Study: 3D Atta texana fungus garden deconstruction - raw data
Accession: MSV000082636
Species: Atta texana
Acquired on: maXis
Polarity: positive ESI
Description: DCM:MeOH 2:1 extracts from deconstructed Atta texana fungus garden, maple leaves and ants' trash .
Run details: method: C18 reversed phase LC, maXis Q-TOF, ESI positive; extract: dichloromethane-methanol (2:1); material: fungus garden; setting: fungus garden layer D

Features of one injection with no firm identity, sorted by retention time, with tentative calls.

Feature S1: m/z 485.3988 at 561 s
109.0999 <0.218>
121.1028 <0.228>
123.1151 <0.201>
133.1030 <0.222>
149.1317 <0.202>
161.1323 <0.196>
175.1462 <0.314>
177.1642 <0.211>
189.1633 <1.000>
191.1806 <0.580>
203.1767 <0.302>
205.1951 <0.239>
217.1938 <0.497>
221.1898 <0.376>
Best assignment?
C32H53O3+; most likely C32H52O3 as [M+H]+. No structure assigned.

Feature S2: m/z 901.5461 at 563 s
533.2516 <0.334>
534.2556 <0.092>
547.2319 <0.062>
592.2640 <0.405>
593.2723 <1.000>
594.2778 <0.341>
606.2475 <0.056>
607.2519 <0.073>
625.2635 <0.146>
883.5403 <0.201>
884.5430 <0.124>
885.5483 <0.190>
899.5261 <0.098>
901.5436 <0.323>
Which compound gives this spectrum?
C55H73N4O7+; most likely C55H72N4O7 as [M+H]+. No structure assigned. Likely class: Tetrapyrroles and derivatives. Confidence 0.72.
Peaks:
  m/z 547.2319 C33H31N4O4+
  m/z 593.2723 C35H37N4O5+
  m/z 606.2475 C37H36NO7+
  m/z 607.2519 C35H35N4O6+
  m/z 625.2635 C35H37N4O7+
  m/z 883.5403 C55H71N4O6+ (loss of H2O)
  m/z 884.5430 C55H72N4O6+•
  m/z 901.5436 C55H73N4O7+ precursor

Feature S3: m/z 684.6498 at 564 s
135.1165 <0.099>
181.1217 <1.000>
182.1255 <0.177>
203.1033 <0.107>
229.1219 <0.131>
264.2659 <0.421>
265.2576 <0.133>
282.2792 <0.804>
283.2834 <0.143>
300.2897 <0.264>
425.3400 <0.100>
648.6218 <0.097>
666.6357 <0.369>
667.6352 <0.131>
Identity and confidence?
C42H86NO5+; most likely C42H85NO5 as [M+H]+. No structure assigned. Likely class: Sphingolipids. Confidence 0.93.
Peaks:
  m/z 181.1217 C11H17O2+
  m/z 282.2792 C18H36NO+
  m/z 300.2897 C18H38NO2+
  m/z 666.6357 C42H84NO4+ (loss of H2O)

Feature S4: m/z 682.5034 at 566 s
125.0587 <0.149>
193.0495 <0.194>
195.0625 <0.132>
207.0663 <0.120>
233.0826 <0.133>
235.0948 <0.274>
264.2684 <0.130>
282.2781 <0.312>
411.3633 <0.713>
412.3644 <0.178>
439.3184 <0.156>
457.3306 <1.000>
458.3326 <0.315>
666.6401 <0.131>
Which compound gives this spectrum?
No confident formula. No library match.

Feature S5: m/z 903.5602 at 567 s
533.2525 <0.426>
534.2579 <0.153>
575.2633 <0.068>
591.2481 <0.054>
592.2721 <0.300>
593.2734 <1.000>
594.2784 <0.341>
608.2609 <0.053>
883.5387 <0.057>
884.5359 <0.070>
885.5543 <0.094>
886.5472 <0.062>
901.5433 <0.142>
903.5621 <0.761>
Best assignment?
Ion formula probably C55H75N4O7+. Confidence 0.63.
Peaks:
  m/z 575.2633 C35H35N4O4+
  m/z 591.2481 C36H35N2O6+
  m/z 593.2734 C35H37N4O5+
  m/z 608.2609 C37H38NO7+
  m/z 885.5543 C55H73N4O6+ (loss of H2O)
  m/z 903.5621 C55H75N4O7+ precursor

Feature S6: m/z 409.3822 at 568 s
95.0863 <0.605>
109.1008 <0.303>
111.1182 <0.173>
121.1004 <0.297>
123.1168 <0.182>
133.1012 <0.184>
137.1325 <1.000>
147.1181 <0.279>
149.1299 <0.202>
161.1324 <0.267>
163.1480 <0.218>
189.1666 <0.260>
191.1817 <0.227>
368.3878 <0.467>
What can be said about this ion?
The ion is C30H49+. A better scan would help confirm this. Confidence 0.96.
Peaks:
  m/z 95.0863 C7H11+
  m/z 109.1008 C8H13+
  m/z 123.1168 C9H15+
  m/z 137.1325 C10H17+
  m/z 161.1324 C12H17+
  m/z 163.1480 C12H19+

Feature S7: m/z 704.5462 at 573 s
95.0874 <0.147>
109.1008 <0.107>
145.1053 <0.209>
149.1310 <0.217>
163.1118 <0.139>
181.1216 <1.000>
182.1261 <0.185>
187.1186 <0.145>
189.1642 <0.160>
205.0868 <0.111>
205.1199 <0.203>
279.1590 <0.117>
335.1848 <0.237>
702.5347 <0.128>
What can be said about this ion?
Fragments with one fitting formula: 163.1118 C11H15O+, 109.1008 C8H13+. No confident formula. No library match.

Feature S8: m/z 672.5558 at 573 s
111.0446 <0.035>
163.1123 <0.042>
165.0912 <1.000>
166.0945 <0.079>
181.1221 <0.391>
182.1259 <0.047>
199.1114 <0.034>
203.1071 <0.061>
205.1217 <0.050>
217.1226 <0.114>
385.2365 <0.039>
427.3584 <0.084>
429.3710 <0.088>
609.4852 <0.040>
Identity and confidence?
Formula candidates: C42H74NO5+, score 0.88. If right, neutral C42H70O5, [M+NH4]+. Assuming C42H74NO5+: peaks explained: 429.3710 C29H49O2+, 427.3584 C29H47O2+, 217.1226 C14H17O2+, 205.1217 C13H17O2+, 203.1071 C13H15O2+, 181.1221 C11H17O2+, 165.0912 C10H13O2+, 163.1123 C11H15O+. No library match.

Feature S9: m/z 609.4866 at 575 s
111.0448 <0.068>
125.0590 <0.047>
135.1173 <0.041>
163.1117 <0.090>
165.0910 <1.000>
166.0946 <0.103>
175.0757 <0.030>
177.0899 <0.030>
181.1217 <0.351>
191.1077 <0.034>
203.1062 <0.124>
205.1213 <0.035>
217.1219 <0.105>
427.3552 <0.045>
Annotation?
Ion formula probably C40H65O4+. Confidence 0.81.
Peaks:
  m/z 111.0448 C6H7O2+
  m/z 125.0590 C7H9O2+
  m/z 163.1117 C11H15O+
  m/z 165.0910 C10H13O2+
  m/z 181.1217 C11H17O2+
  m/z 203.1062 C13H15O2+
  m/z 217.1219 C14H17O2+
  m/z 427.3552 C29H47O2+ (loss of C11H18O2)

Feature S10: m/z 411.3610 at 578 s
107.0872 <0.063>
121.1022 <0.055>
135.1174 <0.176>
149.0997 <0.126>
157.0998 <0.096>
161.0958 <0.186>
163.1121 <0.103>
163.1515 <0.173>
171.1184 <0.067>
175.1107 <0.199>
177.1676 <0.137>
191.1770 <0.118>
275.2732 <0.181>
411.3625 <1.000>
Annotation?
The ion is C29H47O+. A better scan would help confirm this.

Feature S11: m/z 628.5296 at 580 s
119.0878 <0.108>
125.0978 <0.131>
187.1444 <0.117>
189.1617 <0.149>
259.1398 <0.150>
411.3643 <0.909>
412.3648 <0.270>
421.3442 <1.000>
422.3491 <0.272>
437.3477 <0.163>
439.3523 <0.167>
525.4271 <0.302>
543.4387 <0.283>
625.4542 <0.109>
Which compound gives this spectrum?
Ion formula probably C40H70NO4+. Much of the strong signal is not assigned to this ion.

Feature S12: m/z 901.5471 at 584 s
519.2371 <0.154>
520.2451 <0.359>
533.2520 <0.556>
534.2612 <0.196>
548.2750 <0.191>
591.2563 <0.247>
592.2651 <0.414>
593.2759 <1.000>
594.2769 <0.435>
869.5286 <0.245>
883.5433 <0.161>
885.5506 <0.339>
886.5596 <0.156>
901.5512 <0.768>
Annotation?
Ion formula probably C55H73N4O7+. Another ion of the same compound would help confirm this. Confidence 0.64.
Peaks:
  m/z 548.2750 C31H38N3O6+
  m/z 592.2651 C35H36N4O5+•
  m/z 593.2759 C35H37N4O5+
  m/z 901.5512 C55H73N4O7+ precursor

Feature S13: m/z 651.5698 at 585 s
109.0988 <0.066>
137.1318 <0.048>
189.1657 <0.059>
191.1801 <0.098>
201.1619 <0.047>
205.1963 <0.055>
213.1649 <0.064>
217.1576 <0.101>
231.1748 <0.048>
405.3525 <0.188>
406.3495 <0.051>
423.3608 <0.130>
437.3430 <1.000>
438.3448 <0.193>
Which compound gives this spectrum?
Formula candidates: C44H75O3+, score 0.60. If right, neutral C44H74O3, [M+H]+. Assuming C44H75O3+: fragments: 437.3430 C30H45O2+, 423.3608 C30H47O+, 405.3525 C30H45+, 231.1748 C16H23O+, 217.1576 C15H21O+, 191.1801 C14H23+, 137.1318 C10H17+. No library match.

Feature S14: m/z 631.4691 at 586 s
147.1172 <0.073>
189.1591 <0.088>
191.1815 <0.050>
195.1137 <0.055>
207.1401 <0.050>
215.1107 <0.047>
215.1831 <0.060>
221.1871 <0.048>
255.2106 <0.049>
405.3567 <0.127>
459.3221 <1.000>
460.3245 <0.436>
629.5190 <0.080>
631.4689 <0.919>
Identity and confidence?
Ion formula probably C40H64NaO4+. Confidence 0.89.
Peaks:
  m/z 221.1871 C13H26NaO+
  m/z 255.2106 C19H27+
  m/z 459.3221 C30H44NaO2+ (loss of C10H20O2)
  m/z 631.4689 C40H64NaO4+ precursor

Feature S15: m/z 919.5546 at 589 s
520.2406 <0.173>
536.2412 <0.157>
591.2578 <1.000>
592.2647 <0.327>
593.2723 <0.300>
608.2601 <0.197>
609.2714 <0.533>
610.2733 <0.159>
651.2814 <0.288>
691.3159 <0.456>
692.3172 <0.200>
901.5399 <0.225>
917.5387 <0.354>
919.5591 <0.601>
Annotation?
Ion formula probably C55H75N4O8+. Confidence 0.55.
Peaks:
  m/z 591.2578 C35H35N4O5+
  m/z 592.2647 C32H38N3O8+
  m/z 608.2601 C35H36N4O6+•
  m/z 609.2714 C35H37N4O6+
  m/z 651.2814 C37H39N4O7+
  m/z 691.3159 C42H45NO8+•
  m/z 919.5591 C55H75N4O8+ precursor

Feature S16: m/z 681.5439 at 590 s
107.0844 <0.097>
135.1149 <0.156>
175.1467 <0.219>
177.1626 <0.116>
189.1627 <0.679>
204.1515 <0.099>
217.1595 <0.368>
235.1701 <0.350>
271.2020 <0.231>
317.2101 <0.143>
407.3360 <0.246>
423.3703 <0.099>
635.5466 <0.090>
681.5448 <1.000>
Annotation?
The ion is C44H73O5+. A better scan would help confirm this.

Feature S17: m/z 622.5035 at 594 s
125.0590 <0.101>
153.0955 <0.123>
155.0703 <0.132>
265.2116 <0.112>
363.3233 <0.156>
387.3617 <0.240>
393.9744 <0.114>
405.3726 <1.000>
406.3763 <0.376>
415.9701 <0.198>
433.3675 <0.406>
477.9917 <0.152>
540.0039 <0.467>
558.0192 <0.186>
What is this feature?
Ion formula probably C37H68NO6+. A better scan would help confirm this.

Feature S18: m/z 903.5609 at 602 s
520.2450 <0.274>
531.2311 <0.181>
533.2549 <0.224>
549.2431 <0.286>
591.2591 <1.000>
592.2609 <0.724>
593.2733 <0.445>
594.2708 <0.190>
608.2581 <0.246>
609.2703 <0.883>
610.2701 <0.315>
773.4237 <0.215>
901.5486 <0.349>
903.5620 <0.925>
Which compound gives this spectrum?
C55H75N4O7+; most likely C55H74N4O7 as [M+H]+. No structure assigned. Confidence 0.83.
Peaks:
  m/z 520.2450 C29H34N3O6+
  m/z 591.2591 C35H35N4O5+
  m/z 593.2733 C35H37N4O5+
  m/z 594.2708 C36H38N2O6+•
  m/z 609.2703 C35H37N4O6+
  m/z 773.4237 C47H57N4O6+ (loss of C8H18O)
  m/z 903.5620 C55H75N4O7+ precursor

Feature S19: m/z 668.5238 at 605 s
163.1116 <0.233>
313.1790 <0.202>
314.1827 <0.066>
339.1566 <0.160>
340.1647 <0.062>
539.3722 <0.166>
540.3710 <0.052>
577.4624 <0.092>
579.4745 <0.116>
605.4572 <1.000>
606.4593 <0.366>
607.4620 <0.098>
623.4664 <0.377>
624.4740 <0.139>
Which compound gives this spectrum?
Precursor loses C2H7N to 623.4664. Fragments with one fitting formula: 163.1116 C11H15O+. No confident formula. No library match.

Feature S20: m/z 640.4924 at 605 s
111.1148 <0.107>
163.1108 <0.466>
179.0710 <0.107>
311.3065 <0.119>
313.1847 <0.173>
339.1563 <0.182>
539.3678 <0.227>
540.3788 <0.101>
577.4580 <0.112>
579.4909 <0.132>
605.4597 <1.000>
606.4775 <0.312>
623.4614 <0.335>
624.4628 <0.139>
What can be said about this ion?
Ion formula probably C40H66NO5+.

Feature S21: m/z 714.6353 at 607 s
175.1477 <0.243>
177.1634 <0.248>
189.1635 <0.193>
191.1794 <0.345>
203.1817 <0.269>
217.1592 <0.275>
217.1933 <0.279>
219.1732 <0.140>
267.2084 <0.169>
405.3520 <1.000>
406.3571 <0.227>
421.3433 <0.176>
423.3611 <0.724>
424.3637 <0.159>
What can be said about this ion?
C46H84NO4+; most likely C46H80O4 as [M+NH4]+. No structure assigned. Much of the strong signal is not assigned to this ion.

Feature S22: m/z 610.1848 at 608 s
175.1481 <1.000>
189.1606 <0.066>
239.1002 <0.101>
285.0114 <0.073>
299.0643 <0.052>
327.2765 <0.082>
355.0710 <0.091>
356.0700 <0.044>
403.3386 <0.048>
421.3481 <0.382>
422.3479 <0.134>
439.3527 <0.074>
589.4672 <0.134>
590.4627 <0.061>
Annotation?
Reads as siloxane background ion. A better scan would help confirm this. Confidence 0.93.

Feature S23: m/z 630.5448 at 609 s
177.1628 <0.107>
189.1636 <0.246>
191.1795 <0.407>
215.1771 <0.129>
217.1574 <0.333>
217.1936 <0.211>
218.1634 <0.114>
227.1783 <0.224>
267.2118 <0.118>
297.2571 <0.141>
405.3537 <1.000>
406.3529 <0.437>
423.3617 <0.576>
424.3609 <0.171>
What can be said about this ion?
C40H72NO4+; most likely C40H68O4 as [M+NH4]+. No structure assigned. Much of the strong signal is not assigned to this ion.

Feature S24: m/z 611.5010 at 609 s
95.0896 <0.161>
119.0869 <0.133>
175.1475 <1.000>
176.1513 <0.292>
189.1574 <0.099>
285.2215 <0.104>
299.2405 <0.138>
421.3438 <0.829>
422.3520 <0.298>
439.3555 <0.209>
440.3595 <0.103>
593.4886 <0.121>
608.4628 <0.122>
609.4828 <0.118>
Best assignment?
Ion formula probably C40H67O4+.

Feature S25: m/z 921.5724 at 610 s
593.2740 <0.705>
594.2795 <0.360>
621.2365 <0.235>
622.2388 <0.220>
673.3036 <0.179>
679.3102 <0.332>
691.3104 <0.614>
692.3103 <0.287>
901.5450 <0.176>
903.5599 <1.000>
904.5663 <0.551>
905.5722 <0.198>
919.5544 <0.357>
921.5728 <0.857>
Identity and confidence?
Ion formula probably C55H77N4O8+. Confidence 0.57.
Peaks:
  m/z 593.2740 C35H37N4O5+
  m/z 594.2795 C32H40N3O8+
  m/z 621.2365 C37H35NO8+•
  m/z 622.2388 C35H34N4O7+•
  m/z 679.3102 C39H43N4O7+
  m/z 691.3104 C42H45NO8+•
  m/z 692.3103 C41H44N2O8+•
  m/z 903.5599 C55H75N4O7+ (loss of H2O)
  m/z 904.5663 C55H76N4O7+•
  m/z 921.5728 C55H77N4O8+ precursor

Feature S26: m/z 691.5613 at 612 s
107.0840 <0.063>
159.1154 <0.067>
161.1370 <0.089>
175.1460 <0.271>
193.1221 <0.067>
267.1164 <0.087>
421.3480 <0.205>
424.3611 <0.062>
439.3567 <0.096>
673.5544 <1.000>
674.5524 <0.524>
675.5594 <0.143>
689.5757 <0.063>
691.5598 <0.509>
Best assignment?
Reads as inorganic or metal-containing ion. A better scan would help confirm this. Confidence 0.78.

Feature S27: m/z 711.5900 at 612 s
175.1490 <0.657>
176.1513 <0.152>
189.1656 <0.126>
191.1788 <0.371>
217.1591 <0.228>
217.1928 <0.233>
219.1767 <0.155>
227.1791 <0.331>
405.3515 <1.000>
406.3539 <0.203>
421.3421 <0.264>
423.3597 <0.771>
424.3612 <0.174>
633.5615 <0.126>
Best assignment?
C46H79O5+; most likely C46H78O5 as [M+H]+. No structure assigned. A better scan would help confirm this. Confidence 0.70.
Peaks:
  m/z 191.1788 C14H23+
  m/z 217.1591 C15H21O+
  m/z 227.1791 C17H23+
  m/z 405.3515 C30H45+
  m/z 423.3597 C30H47O+
  m/z 633.5615 C44H73O2+ (loss of C2H6O3)
Possible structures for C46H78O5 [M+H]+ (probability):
  CCCCCCCCCCCCCCCC(=O)OC1CCC2(C)C3CCC4(C)C(C5CC(C6OC6(C)C)OC5O)CCC4(C)C3=CCC2C1(C)C (29%)
  none of these (71%)

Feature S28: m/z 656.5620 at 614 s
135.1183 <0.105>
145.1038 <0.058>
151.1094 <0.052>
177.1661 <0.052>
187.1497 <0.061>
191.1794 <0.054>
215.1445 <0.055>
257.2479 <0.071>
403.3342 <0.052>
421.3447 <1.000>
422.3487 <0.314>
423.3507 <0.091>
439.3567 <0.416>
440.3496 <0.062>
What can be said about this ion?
Ion formula probably C42H74NO4+. Much of the strong signal is not assigned to this ion.

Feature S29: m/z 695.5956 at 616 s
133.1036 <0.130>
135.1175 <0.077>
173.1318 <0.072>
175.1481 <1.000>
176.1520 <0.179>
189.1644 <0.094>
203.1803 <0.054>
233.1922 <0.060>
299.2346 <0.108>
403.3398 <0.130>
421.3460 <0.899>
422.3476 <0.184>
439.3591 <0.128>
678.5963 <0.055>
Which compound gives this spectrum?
Ion formula probably C46H79O4+. Confidence 0.81.
Peaks:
  m/z 173.1318 C13H17+
  m/z 175.1481 C13H19+
  m/z 189.1644 C14H21+
  m/z 203.1803 C15H23+
  m/z 421.3460 C30H45O+
